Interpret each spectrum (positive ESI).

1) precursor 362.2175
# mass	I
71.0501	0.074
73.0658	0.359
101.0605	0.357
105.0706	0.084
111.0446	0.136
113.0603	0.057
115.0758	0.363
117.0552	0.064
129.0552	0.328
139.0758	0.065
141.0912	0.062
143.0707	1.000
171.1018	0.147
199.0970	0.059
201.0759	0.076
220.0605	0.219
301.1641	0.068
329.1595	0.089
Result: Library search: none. Tentative formulas, best first: C17H32NO7+ (90% of fragment height). If C17H32NO7+: main product ions: 301.1641 C15H25O6+, 201.0759 C9H13O5+, 199.0970 C10H15O4+, 171.1018 C9H15O3+, 141.0912 C8H13O2+, 139.0758 C8H11O2+, 129.0552 C6H9O3+, 117.0552 C5H9O3+, 115.0758 C6H11O2+, 113.0603 C6H9O2+, 111.0446 C6H7O2+, 105.0706 C8H9+, 101.0605 C5H9O2+, 73.0658 C4H9O+, 71.0501 C4H7O+. Retention time: 401 s.

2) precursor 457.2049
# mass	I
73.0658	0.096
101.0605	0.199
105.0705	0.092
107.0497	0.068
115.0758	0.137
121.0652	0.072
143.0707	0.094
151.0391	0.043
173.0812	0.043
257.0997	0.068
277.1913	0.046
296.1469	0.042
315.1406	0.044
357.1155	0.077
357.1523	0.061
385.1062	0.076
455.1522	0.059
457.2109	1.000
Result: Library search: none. No formula scored well. Fragments with one fitting formula: 105.0705 C8H9+, 101.0605 C5H9O2+, 73.0658 C4H9O+. Retention time: 402 s.

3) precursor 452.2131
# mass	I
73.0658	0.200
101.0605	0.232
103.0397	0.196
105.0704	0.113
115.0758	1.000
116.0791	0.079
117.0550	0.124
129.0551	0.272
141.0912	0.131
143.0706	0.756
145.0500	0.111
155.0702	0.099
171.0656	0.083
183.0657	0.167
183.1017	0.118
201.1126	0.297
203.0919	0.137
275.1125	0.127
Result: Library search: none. Tentative formulas, best first: C19H34NO11+ (97% of fragment height). Fragments with one fitting formula: 117.0550 C5H9O3+, 105.0704 C8H9+, 103.0397 C4H7O3+, 101.0605 C5H9O2+, 73.0658 C4H9O+. Retention time: 402 s.

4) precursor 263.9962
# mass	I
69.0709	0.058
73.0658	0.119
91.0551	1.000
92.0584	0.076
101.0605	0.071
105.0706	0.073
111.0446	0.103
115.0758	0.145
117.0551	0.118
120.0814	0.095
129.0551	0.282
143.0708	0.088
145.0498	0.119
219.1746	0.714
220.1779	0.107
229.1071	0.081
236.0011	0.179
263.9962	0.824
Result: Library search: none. No formula scored well. Retention time: 402 s.

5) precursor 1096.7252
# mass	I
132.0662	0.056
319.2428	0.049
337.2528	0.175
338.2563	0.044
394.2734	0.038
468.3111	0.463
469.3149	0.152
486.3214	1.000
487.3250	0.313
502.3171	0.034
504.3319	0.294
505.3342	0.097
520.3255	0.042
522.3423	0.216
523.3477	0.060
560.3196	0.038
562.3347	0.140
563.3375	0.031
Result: Ion C58H102N3O16+, likely [2M+NH4]+ of C29H49NO8; structure open. Another ion of the same compound would help confirm this. Confidence 0.81. Retention time: 402 s.
Peak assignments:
  132.0662 C5H10NO3+
  319.2428 C24H31+
  337.2528 C24H33O+

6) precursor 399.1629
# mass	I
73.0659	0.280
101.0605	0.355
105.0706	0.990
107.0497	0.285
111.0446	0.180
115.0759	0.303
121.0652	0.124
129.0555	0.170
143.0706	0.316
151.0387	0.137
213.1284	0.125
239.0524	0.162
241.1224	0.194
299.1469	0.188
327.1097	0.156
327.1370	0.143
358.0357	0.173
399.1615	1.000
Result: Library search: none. Tentative formulas, best first: C17H28NaO9+ (91% of fragment height). Fragments with one fitting formula: 129.0555 C6H9O3+, 105.0706 C8H9+, 101.0605 C5H9O2+, 73.0659 C4H9O+. Retention time: 402 s.

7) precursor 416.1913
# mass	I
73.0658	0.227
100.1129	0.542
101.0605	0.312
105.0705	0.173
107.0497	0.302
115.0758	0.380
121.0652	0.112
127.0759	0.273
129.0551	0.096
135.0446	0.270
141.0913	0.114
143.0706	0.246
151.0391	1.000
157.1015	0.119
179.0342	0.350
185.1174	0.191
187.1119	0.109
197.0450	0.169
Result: Ion formula probably C19H30NO9+. Confidence 0.56. Retention time: 402 s.
Peak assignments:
  73.0658 C4H9O+
  101.0605 C5H9O2+
  105.0705 C8H9+
  107.0497 C7H7O+
  115.0758 C6H11O2+
  121.0652 C8H9O+
  127.0759 C7H11O2+
  129.0551 C6H9O3+
  135.0446 C8H7O2+
  141.0913 C8H13O2+
  151.0391 C8H7O3+
  157.1015 C12H13+
  179.0342 C9H7O4+
  185.1174 C10H17O3+
  187.1119 C13H15O+
  197.0450 C9H9O5+

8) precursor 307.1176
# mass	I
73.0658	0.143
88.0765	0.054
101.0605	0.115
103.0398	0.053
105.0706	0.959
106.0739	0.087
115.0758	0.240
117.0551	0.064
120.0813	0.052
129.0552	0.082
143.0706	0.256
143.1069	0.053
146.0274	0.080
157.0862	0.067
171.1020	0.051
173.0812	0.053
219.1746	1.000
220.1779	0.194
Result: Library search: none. No formula scored well. Fragments with one fitting formula: 120.0813 C8H10N+, 117.0551 C5H9O3+, 105.0706 C8H9+, 103.0398 C4H7O3+, 101.0605 C5H9O2+, 88.0765 C4H10NO+, 73.0658 C4H9O+. Retention time: 403 s.

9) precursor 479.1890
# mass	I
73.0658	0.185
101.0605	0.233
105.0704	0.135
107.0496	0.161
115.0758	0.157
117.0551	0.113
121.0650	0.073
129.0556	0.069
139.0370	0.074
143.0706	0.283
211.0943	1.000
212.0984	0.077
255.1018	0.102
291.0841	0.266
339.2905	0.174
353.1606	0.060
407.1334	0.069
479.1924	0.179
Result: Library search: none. Tentative formulas, best first: C22H32NaO10+ (91% of fragment height). Fragments with one fitting formula: 129.0556 C6H9O3+, 117.0551 C5H9O3+, 105.0704 C8H9+, 101.0605 C5H9O2+, 73.0658 C4H9O+. Retention time: 403 s.

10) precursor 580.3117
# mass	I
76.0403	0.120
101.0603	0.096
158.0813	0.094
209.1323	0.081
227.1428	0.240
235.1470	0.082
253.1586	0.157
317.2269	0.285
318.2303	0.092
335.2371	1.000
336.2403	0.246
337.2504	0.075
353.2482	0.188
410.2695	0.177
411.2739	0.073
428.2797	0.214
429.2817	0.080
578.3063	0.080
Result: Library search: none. No formula scored well. Fragments with one fitting formula: 76.0403 C2H6NO2+. Retention time: 403 s.

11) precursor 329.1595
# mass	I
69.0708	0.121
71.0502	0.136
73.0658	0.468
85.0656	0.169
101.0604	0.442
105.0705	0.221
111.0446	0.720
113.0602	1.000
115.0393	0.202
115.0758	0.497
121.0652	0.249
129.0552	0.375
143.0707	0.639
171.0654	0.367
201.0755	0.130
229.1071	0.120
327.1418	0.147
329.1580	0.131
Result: Ion formula probably C16H25O7+. Confidence 0.82. Retention time: 403 s.
Peak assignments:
  69.0708 C5H9+
  71.0502 C4H7O+
  73.0658 C4H9O+
  85.0656 C5H9O+
  101.0604 C5H9O2+
  105.0705 C8H9+
  111.0446 C6H7O2+
  113.0602 C6H9O2+
  115.0393 C5H7O3+
  115.0758 C6H11O2+
  121.0652 C8H9O+
  129.0552 C6H9O3+
  171.0654 C8H11O4+ loss of C8H14O3
  201.0755 C9H13O5+ loss of C7H12O2
  229.1071 C11H17O5+ loss of C5H8O2
  329.1580 C16H25O7+ precursor

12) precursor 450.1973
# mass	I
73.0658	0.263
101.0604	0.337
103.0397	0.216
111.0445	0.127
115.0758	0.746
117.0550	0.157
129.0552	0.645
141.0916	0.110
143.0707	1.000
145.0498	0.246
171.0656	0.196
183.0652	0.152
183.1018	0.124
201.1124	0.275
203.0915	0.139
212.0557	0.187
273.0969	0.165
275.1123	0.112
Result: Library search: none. Tentative formulas, best first: C19H32NO11+ (100% of fragment height). The first would be C19H28O11 as [M+NH4]+. If C19H32NO11+: main product ions: 275.1123 C12H19O7+, 273.0969 C12H17O7+, 212.0557 C9H10NO5+, 203.0915 C9H15O5+, 201.1124 C10H17O4+, 183.1018 C10H15O3+, 183.0652 C9H11O4+, 171.0656 C8H11O4+, 145.0498 C6H9O4+, 141.0916 C8H13O2+, 129.0552 C6H9O3+, 117.0550 C5H9O3+, 115.0758 C6H11O2+, 111.0445 C6H7O2+, 103.0397 C4H7O3+, 101.0604 C5H9O2+, 73.0658 C4H9O+. Retention time: 404 s.

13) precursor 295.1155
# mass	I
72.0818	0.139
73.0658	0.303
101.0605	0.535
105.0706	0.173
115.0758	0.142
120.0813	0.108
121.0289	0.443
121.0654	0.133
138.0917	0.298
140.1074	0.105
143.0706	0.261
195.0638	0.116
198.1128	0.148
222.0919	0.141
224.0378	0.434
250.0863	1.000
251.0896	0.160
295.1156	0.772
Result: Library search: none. No formula scored well. Fragments with one fitting formula: 120.0813 C8H10N+, 105.0706 C8H9+, 101.0605 C5H9O2+, 73.0658 C4H9O+, 72.0818 C4H10N+. Retention time: 404 s.

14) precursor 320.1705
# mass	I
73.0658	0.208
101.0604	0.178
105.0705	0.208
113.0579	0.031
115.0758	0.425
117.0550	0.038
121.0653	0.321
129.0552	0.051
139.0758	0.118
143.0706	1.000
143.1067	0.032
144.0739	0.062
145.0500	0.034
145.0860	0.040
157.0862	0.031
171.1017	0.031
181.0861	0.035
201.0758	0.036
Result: Ion C14H26NO7+, likely [M+NH4]+ of C14H22O7; structure open. This scan alone may not settle the call. Confidence 0.77. Retention time: 404 s.
Peak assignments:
  73.0658 C4H9O+
  101.0604 C5H9O2+
  105.0705 C8H9+
  115.0758 C6H11O2+
  121.0653 C8H9O+ loss of C6H17NO6
  129.0552 C6H9O3+ loss of C8H17NO4
  139.0758 C8H11O2+ loss of C6H15NO5
  145.0860 C7H13O3+ loss of C7H13NO4

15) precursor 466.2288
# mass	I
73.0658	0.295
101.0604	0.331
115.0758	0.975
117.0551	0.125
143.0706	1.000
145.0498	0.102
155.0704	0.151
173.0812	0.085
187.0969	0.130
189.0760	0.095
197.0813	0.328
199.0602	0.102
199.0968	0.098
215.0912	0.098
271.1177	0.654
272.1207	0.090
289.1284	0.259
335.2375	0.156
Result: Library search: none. Tentative formulas, best first: C20H36NO11+ (92% of fragment height). The first would be C20H32O11 as [M+NH4]+. If C20H36NO11+: fragment formulas: 289.1284 C13H21O7+, 271.1177 C13H19O6+, 215.0912 C10H15O5+, 199.0968 C10H15O4+, 199.0602 C9H11O5+, 197.0813 C10H13O4+, 189.0760 C8H13O5+, 187.0969 C9H15O4+, 173.0812 C8H13O4+, 155.0704 C8H11O3+, 145.0498 C6H9O4+, 117.0551 C5H9O3+, 115.0758 C6H11O2+, 101.0604 C5H9O2+, 73.0658 C4H9O+. Retention time: 405 s.

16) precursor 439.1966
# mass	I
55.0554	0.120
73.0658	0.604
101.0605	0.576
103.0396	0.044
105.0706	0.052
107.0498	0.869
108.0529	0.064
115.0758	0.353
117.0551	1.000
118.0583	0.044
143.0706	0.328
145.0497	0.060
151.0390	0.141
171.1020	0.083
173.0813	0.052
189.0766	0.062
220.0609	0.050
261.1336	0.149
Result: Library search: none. Tentative formulas, best first: C22H31O9+ (89% of fragment height); C23H27N4O5+ (95% of fragment height). The first would be C22H30O9 as [M+H]+. If C22H31O9+: main product ions: 261.1336 C12H21O6+, 189.0766 C8H13O5+, 173.0813 C8H13O4+, 171.1020 C9H15O3+, 151.0390 C8H7O3+, 145.0497 C6H9O4+, 117.0551 C5H9O3+, 115.0758 C6H11O2+, 107.0498 C7H7O+, 105.0706 C8H9+, 103.0396 C4H7O3+, 101.0605 C5H9O2+, 73.0658 C4H9O+, 55.0554 C4H7+. Retention time: 405 s.

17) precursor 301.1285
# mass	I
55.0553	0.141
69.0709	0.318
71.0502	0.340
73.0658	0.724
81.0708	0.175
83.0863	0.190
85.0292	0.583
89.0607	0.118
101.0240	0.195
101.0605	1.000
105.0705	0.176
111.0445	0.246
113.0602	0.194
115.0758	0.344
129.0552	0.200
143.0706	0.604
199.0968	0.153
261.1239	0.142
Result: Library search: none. Tentative formulas, best first: C14H21O7+ (96% of fragment height). The first would be C14H20O7 as [M+H]+. If C14H21O7+: peaks explained: 199.0968 C10H15O4+, 129.0552 C6H9O3+, 115.0758 C6H11O2+, 113.0602 C6H9O2+, 111.0445 C6H7O2+, 105.0705 C8H9+, 101.0605 C5H9O2+, 101.0240 C4H5O3+, 89.0607 C4H9O2+, 85.0292 C4H5O2+, 83.0863 C6H11+, 81.0708 C6H9+, 73.0658 C4H9O+, 71.0502 C4H7O+, 69.0709 C5H9+, 55.0553 C4H7+. Retention time: 405 s.

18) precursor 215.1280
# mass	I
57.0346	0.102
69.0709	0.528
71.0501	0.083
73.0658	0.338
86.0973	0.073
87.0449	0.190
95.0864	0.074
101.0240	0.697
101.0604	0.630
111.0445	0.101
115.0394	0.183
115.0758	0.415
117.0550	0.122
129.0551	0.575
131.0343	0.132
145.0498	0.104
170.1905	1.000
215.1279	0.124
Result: Ion formula probably C11H19O4+. The call may need more than this one scan. Confidence 0.84. Retention time: 405 s.
Candidates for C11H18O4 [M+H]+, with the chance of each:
  3,3-dimethyl-1,5-dioxacycloundecane-6,11-dione, CC1(C)COC(=O)CCCCC(=O)OC1 (0.13)
  1,7-dioxacyclotridecane-8,13-dione, O=C1CCCCC(=O)OCCCCCO1 (0.11)
  none of these (0.76)
Peak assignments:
  57.0346 C3H5O+ loss of C8H14O3
  69.0709 C5H9+ loss of C6H10O4
  71.0501 C4H7O+ loss of C7H12O3
  73.0658 C4H9O+ loss of C7H10O3
  87.0449 C4H7O2+ loss of C7H12O2
  95.0864 C7H11+ loss of C4H8O4
  101.0240 C4H5O3+ loss of C7H14O
  101.0604 C5H9O2+ loss of C6H10O2
  111.0445 C6H7O2+ loss of C5H12O2
  115.0394 C5H7O3+ loss of C6H12O
  115.0758 C6H11O2+ loss of C5H8O2
  117.0550 C5H9O3+ loss of C6H10O
  129.0551 C6H9O3+ loss of C5H10O
  131.0343 C5H7O4+ loss of C6H12
  145.0498 C6H9O4+ loss of C5H10
  215.1279 C11H19O4+ precursor

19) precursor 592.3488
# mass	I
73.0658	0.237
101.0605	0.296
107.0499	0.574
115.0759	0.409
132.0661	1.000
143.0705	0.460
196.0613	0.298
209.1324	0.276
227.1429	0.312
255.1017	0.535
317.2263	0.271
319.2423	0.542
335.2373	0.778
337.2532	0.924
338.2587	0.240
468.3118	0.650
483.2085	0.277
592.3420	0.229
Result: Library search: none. Tentative formulas, best first: C32H50NO9+ (88% of fragment height). Fragments with one fitting formula: 132.0661 C5H10NO3+, 107.0499 C7H7O+, 101.0605 C5H9O2+, 73.0658 C4H9O+. Retention time: 405 s.

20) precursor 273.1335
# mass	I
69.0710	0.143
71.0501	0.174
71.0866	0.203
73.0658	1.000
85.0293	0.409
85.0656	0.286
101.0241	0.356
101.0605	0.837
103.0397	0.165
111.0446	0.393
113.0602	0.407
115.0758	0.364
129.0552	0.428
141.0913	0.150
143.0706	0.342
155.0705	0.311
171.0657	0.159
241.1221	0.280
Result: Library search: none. Tentative formulas, best first: C13H21O6+ (92% of fragment height). The first would be C13H20O6 as [M+H]+. If C13H21O6+: peaks explained: 171.0657 C8H11O4+, 155.0705 C8H11O3+, 141.0913 C8H13O2+, 129.0552 C6H9O3+, 115.0758 C6H11O2+, 113.0602 C6H9O2+, 111.0446 C6H7O2+, 103.0397 C4H7O3+, 101.0605 C5H9O2+, 101.0241 C4H5O3+, 85.0656 C5H9O+, 85.0293 C4H5O2+, 73.0658 C4H9O+, 71.0866 C5H11+, 71.0501 C4H7O+, 69.0710 C5H9+. Neutral losses: C5H8O4 to 141.0913. Retention time: 405 s.

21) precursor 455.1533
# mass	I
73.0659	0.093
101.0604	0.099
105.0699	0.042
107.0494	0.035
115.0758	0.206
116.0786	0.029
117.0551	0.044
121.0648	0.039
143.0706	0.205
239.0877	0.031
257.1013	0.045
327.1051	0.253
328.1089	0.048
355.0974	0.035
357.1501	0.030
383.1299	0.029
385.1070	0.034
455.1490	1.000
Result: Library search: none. Tentative formulas, best first: C25H27O6S+ (93% of fragment height). Fragments with one fitting formula: 117.0551 C5H9O3+, 105.0699 C8H9+, 101.0604 C5H9O2+, 73.0659 C4H9O+. Retention time: 405 s.

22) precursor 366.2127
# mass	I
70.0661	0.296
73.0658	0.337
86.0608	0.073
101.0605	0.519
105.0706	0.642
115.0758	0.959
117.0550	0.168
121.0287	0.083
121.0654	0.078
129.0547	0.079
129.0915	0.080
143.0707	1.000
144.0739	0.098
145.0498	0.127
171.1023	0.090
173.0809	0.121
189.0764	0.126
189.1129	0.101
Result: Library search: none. Tentative formulas, best first: C16H32NO8+ (91% of fragment height). If C16H32NO8+: peaks explained: 189.1129 C9H17O4+, 189.0764 C8H13O5+, 173.0809 C8H13O4+, 171.1023 C9H15O3+, 145.0498 C6H9O4+, 129.0915 C7H13O2+, 129.0547 C6H9O3+, 121.0654 C8H9O+, 121.0287 C7H5O2+, 117.0550 C5H9O3+, 115.0758 C6H11O2+, 105.0706 C8H9+, 101.0605 C5H9O2+, 73.0658 C4H9O+. Retention time: 406 s.

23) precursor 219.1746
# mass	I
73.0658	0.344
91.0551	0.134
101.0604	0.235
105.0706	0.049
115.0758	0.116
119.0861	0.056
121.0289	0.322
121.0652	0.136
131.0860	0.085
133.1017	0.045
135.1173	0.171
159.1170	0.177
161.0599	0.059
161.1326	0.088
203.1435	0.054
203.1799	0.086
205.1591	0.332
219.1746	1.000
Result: Ion formula probably C15H23O+. Confidence 0.78. Retention time: 406 s.
Peak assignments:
  73.0658 C4H9O+ loss of C11H14
  91.0551 C7H7+ loss of C8H16O
  105.0706 C8H9+ loss of C7H14O
  119.0861 C9H11+ loss of C6H12O
  121.0652 C8H9O+ loss of C7H14
  131.0860 C10H11+ loss of C5H12O
  133.1017 C10H13+ loss of C5H10O
  135.1173 C10H15+ loss of C5H8O
  159.1170 C12H15+ loss of C3H8O
  161.1326 C12H17+ loss of C3H6O
  203.1435 C14H19O+ loss of CH4
  205.1591 C14H21O+ loss of CH2
  219.1746 C15H23O+ precursor

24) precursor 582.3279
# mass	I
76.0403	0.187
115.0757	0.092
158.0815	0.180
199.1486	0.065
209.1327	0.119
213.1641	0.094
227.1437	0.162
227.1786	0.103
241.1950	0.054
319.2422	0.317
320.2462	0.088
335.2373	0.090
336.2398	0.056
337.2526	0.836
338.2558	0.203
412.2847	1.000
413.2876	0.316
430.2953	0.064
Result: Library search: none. No formula scored well. Fragments with one fitting formula: 76.0403 C2H6NO2+. Retention time: 406 s.

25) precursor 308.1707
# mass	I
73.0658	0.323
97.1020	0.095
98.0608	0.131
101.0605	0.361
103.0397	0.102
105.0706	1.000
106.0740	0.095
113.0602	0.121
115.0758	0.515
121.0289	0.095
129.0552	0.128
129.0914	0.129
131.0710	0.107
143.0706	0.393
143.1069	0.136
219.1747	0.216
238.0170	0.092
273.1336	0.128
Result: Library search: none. Tentative formulas, best first: C13H26NO7+ (87% of fragment height). If C13H26NO7+: peaks explained: 273.1336 C13H21O6+, 143.1069 C8H15O2+, 131.0710 C6H11O3+, 129.0914 C7H13O2+, 129.0552 C6H9O3+, 121.0289 C7H5O2+, 115.0758 C6H11O2+, 113.0602 C6H9O2+, 105.0706 C8H9+, 103.0397 C4H7O3+, 101.0605 C5H9O2+, 97.1020 C7H13+, 73.0658 C4H9O+. Neutral losses: H2O + NH3 to 273.1336. Retention time: 407 s.

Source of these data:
Organism: Fusarium fujikuroi
Instrument: Q Exactive
Study design: Fusarium fujikuroi was grown in high- or low-nitrogen ICI medium, with or without conditioned medium from Ralstonia solanacearum GMI1000 or its ralsolamycin-deficient ΔrmyA mutant. The study asks how the bacterial lipopeptide ralsolamycin changes fungal secondary metabolite production.
Treatment: conditioned medium of R. solanacearum ΔrmyA mutant (no ralsolamycin)
Medium: high-nitrogen ICI medium (60 mM NH4NO3)
Material: culture extract
Dataset: Fusarium
